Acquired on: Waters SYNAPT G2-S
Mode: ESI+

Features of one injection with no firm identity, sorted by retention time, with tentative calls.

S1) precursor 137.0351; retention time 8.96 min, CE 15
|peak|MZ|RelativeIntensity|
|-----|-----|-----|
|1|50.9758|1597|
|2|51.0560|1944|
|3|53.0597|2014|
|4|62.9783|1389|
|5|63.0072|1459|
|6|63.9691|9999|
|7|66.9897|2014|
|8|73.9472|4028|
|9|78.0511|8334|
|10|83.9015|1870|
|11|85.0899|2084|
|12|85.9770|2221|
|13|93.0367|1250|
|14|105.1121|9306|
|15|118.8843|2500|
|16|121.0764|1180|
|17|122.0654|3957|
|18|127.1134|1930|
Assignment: No annotation.

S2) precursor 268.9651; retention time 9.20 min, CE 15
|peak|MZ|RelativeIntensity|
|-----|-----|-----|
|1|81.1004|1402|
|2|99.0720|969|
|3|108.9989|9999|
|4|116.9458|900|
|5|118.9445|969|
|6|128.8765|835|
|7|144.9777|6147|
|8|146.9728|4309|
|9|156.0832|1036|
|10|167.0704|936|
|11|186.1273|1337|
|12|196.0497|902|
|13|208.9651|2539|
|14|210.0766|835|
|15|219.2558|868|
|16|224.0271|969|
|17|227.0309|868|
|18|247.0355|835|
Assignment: Candidate ion formulas, none certain: C6H7Cl2N4O2S+ (45% of fragment height).

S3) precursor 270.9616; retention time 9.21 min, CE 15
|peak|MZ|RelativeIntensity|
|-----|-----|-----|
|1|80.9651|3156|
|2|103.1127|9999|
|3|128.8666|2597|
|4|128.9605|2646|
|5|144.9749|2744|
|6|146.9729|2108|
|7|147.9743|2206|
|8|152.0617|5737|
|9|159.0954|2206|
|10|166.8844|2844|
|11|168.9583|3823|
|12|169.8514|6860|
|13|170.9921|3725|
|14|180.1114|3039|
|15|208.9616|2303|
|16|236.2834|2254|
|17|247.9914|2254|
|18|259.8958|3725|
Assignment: No confident match or formula.

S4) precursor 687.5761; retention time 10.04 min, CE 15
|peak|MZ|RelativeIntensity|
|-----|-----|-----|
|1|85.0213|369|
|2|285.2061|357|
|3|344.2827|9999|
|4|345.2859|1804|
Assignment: Candidate ion formulas, none certain: C39H80N2O5P+ (100% of fragment height).

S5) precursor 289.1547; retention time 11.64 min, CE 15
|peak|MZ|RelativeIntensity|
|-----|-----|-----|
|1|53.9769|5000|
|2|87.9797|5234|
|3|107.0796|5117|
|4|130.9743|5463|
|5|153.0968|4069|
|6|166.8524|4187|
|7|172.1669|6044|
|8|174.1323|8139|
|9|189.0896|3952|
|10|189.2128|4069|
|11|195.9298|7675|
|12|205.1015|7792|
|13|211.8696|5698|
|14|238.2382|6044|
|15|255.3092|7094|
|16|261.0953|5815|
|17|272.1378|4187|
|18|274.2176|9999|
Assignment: No annotation.

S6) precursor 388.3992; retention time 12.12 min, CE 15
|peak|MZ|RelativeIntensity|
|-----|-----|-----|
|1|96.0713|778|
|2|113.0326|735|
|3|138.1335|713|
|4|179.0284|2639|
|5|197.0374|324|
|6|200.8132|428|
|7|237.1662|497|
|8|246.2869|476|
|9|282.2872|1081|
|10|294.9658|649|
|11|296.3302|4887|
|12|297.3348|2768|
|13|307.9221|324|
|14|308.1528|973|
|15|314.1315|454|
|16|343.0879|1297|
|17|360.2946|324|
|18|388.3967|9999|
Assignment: Precursor loses C3H9NO2 to 297.3348.

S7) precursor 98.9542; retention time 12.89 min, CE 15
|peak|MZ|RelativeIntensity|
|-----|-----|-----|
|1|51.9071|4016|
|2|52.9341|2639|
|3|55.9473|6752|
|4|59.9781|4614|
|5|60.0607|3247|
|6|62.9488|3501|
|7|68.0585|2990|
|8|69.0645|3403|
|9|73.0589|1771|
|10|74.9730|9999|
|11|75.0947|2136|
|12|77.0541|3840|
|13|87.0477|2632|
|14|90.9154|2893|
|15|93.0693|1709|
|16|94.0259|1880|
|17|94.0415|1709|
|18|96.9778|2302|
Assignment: Precursor loses HNCO to 55.9473.
